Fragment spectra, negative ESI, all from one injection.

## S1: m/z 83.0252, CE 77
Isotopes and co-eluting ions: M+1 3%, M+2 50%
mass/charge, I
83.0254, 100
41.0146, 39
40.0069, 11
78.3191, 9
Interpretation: Likely formula C3H4N2O ([M-H]-, ion C3H3N2O-). (p = 0.98). tR 4.0 min.
Candidates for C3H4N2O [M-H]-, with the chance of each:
- N-cyanoacetamide, CC(=O)NC#N (0.45)
- something else (0.55)

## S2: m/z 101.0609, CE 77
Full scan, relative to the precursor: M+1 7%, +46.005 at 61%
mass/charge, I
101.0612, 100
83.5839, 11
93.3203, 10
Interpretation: Composition C5H9O2-; not identified further. This scan alone may not settle the call. tR 4.1 min.

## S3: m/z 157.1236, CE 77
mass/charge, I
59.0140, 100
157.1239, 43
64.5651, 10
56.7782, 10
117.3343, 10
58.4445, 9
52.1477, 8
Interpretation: Composition C9H17O2-; not identified further. This scan alone may not settle the call. (p = 0.98) The spectrum may be mixed. tR 4.1 min.
Peak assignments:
- 59.0140 C2H3O2- (loss of C7H14)
- 157.1239 precursor

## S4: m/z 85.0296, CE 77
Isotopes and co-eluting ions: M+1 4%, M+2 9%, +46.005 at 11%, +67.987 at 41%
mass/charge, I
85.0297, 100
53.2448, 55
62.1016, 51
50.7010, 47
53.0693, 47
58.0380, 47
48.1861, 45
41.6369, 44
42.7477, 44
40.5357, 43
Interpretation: Tentative composition C4H5O2-. This scan alone may not settle the call. Some main peaks are unassigned, so the spectrum may be mixed. tR 4.1 min.

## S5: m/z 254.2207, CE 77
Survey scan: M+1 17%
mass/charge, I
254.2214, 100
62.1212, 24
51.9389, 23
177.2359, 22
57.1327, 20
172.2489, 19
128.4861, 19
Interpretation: Tentative composition C16H29O2-. The selected precursor is its M+1 isotope peak. tR 4.1 min.

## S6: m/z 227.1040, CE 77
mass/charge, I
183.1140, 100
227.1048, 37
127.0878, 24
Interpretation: Likely formula C10H16N2O4 ([M-H]-, ion C10H15N2O4-). (p = 0.88) The spectrum may be mixed. tR 4.1 min.
Peak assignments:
- 127.0878 C6H11N2O-
- 183.1140 C9H15N2O2- (loss of CO2)
- 227.1048 precursor

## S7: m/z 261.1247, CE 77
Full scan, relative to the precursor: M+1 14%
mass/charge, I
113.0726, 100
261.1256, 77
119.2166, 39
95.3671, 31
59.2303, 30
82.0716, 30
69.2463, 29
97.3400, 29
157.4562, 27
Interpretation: Composition C14H17N2O3-; not identified further. This scan alone may not settle the call. Some main peaks are unassigned, so the spectrum may be mixed. tR 4.1 min.

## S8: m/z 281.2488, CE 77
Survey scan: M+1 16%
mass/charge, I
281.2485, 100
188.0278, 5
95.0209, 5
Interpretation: Composition C18H33O2-; not identified further. This scan alone may not settle the call. tR 4.1 min.

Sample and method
Organism or sample type: Escherichia coli
Instrument: Thermo Orbitrap Exploris 240
Sample: strain: clinical isolate; dose: 4x MIC; material: bacterial cell pellet; time: 0 h
Study: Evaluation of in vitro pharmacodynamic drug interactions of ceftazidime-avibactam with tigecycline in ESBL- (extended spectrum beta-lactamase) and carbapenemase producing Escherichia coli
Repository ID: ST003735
